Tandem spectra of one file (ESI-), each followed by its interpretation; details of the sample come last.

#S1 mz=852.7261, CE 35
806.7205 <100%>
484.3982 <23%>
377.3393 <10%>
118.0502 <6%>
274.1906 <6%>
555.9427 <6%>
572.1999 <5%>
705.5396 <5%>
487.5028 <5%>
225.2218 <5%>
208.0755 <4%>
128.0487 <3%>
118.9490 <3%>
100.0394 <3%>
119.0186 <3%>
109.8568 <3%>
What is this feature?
Ion formula probably C51H98NO8-. (p = 0.80). Eluted at 629 s.
Annotated peaks: 806.7205 C50H96NO6-; 484.3982 C28H54NO5-; 377.3393 C25H45O2-; 225.2218 C15H29O-; 208.0755 C14H10NO-; 118.0502 C4H8NO3-

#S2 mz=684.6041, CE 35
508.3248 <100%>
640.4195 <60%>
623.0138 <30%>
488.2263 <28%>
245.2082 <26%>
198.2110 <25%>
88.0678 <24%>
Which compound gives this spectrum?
Ion formula probably C42H83ClNO3-. Another ion of the same compound would help confirm this. Much of the strong signal is not assigned to this ion. Eluted at 629 s.

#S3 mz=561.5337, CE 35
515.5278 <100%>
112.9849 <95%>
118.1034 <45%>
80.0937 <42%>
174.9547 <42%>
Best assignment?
Reads as inorganic or metal-containing ion. (p = 0.65). Eluted at 629 s.

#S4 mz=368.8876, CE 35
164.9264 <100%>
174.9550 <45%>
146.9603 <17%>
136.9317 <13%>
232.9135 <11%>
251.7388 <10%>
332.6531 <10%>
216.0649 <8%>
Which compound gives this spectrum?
Reads as inorganic or metal-containing ion. (p = 0.80) The spectrum may be mixed. Eluted at 629 s.

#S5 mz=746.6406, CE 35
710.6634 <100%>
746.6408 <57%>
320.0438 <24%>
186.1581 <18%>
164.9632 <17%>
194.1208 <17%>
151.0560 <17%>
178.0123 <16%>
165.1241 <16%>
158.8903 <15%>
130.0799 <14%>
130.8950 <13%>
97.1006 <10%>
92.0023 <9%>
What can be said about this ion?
Ion formula C44H89ClNO5-; adduct and structure open. This scan alone may not settle the call. Eluted at 631 s.

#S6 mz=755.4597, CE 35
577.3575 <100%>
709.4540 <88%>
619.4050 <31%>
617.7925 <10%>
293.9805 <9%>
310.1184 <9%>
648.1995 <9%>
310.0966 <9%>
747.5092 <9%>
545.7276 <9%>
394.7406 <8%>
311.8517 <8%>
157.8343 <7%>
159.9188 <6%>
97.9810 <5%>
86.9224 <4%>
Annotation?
Mass differences fit CH2O2 to 709.4540. Tentative formulas, best first: C40H68ClN2O9-, score 0.16; C39H68N2O10P-, score 0.12. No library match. The spectrum may be mixed. Eluted at 631 s.

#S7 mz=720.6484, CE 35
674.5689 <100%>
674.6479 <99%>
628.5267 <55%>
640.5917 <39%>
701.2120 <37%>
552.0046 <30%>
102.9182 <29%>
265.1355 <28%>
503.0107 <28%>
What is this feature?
Ion formula probably C45H86NO5-. Much of the strong signal is not assigned to this ion. Eluted at 631 s.

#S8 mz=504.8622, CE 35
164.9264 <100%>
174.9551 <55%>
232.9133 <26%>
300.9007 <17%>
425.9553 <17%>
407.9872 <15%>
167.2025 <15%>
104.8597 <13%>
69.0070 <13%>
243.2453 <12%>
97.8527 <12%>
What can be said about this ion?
Reads as inorganic or metal-containing ion. This scan alone may not settle the call. (p = 0.78). Eluted at 631 s.

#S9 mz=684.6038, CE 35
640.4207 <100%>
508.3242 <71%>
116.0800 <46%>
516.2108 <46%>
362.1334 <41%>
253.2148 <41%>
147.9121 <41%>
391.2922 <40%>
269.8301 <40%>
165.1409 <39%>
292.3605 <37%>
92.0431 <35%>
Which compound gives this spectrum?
Ion formula probably C42H83ClNO3-. Another ion of the same compound would help confirm this. Much of the strong signal is not assigned to this ion. Eluted at 632 s.

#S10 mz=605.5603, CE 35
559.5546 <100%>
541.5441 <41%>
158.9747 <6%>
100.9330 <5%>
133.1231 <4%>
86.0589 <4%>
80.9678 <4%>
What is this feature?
Reads as inorganic or metal-containing ion. (p = 0.80). Eluted at 632 s.

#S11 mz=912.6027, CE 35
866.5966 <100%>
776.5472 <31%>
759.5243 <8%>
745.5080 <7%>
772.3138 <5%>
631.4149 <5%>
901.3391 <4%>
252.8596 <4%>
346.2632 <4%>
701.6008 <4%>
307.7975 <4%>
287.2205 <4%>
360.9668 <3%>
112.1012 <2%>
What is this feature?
Ion formula probably C49H87NO12P-. Another ion of the same compound would help confirm this. Eluted at 633 s.

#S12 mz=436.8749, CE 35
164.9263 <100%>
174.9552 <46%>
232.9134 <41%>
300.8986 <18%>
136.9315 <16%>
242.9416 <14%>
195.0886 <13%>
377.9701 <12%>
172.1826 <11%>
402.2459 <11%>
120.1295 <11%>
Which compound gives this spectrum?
Reads as inorganic or metal-containing ion. (p = 0.80). Eluted at 633 s.

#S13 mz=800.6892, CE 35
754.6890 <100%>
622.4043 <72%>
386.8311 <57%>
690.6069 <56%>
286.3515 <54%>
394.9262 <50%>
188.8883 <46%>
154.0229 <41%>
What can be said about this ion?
Ion formula probably C47H94NO8-. This scan alone may not settle the call. Much of the strong signal is not assigned to this ion. Eluted at 633 s.

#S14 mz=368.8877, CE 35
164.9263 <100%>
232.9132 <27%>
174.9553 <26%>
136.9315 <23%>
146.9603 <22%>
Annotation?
Reads as inorganic or metal-containing ion. (p = 0.80) The spectrum may be mixed. Eluted at 633 s.

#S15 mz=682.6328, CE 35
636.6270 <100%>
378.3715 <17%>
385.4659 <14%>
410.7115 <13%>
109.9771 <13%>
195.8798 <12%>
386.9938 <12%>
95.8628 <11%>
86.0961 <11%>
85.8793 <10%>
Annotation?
Ion formula probably C42H84NO5-. (p = 0.76). Eluted at 634 s.
Annotated peaks: 636.6270 C41H82NO3-; 378.3715 C25H48NO-; 86.0961 C5H12N-

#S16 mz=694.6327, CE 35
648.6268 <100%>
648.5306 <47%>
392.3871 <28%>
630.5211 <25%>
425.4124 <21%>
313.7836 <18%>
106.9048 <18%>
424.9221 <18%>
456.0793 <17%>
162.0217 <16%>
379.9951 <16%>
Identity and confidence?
Ion formula probably C43H84NO5-. Much of the strong signal is not assigned to this ion. Eluted at 635 s.

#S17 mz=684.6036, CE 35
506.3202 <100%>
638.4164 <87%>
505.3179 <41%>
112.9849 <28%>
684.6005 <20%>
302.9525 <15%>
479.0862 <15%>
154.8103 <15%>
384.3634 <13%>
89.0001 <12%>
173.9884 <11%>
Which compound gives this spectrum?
Ion formula probably C42H83ClNO3-. Another ion of the same compound would help confirm this. Much of the strong signal is not assigned to this ion. The spectrum may be mixed. Eluted at 635 s.

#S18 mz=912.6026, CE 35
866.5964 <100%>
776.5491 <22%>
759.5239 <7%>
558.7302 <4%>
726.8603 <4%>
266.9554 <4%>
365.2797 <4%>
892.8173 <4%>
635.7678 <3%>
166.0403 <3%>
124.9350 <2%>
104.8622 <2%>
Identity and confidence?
Ion formula probably C49H87NO12P-. Another ion of the same compound would help confirm this. Eluted at 636 s.

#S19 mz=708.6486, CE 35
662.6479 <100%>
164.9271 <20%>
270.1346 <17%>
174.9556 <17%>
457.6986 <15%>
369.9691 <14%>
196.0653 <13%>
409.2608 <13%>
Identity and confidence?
Likely the lipid Cer 43:1;O2 (C43H85NO3, [M+HCOO]-). Eluted at 637 s.

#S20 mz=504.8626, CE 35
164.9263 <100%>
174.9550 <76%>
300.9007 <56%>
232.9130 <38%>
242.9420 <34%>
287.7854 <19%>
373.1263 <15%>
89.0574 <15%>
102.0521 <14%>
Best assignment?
Reads as inorganic or metal-containing ion. (p = 0.80). Eluted at 637 s.

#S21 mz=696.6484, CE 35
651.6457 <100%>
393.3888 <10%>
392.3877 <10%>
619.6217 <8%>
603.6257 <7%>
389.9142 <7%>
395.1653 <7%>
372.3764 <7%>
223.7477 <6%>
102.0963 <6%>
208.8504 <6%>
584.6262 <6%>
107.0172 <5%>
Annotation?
Ion formula probably C43H86NO5-. Class: Sphingolipids. (p = 0.71). Eluted at 637 s.
Annotated peaks: 392.3877 C26H50NO-

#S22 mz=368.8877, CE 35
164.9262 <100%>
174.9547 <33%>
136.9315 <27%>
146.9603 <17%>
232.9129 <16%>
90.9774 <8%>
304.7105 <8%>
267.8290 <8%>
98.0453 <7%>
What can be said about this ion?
Reads as inorganic or metal-containing ion. (p = 0.80) The spectrum may be mixed. Eluted at 637 s.

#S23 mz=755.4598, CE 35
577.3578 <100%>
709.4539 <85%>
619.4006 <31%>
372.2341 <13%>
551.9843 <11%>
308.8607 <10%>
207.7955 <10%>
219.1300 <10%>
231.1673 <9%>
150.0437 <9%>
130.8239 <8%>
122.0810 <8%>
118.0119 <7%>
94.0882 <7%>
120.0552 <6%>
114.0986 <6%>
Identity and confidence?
Mass differences fit CH2O2 to 709.4539. Formula: undetermined. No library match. The spectrum may be mixed. Eluted at 638 s.

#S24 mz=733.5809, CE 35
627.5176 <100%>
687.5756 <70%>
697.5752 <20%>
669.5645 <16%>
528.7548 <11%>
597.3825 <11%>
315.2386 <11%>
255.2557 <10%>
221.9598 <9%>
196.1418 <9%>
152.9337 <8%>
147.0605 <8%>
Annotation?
Mass differences fit CH2O2 to 687.5756, CH2O2 + H2O to 669.5645. Formula: undetermined. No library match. Eluted at 638 s.

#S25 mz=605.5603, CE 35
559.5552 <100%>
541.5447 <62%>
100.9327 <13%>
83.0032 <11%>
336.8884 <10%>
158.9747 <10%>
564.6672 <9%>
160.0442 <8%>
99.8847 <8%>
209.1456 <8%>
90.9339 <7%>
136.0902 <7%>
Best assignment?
Reads as inorganic or metal-containing ion. (p = 0.80). Eluted at 638 s.

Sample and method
Source: Homo sapiens
Acquired on: Obitrap ID-X Tribrid
Study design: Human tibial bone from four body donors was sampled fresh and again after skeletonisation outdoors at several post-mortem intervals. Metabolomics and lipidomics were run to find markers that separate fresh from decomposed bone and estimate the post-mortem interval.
Sample: material: tibial bone; time: 219 days post-mortem; clinical group: deceased body donor; method: HILIC, negative ESI, metabolomics; decomposition stage: Skeletonised
Title: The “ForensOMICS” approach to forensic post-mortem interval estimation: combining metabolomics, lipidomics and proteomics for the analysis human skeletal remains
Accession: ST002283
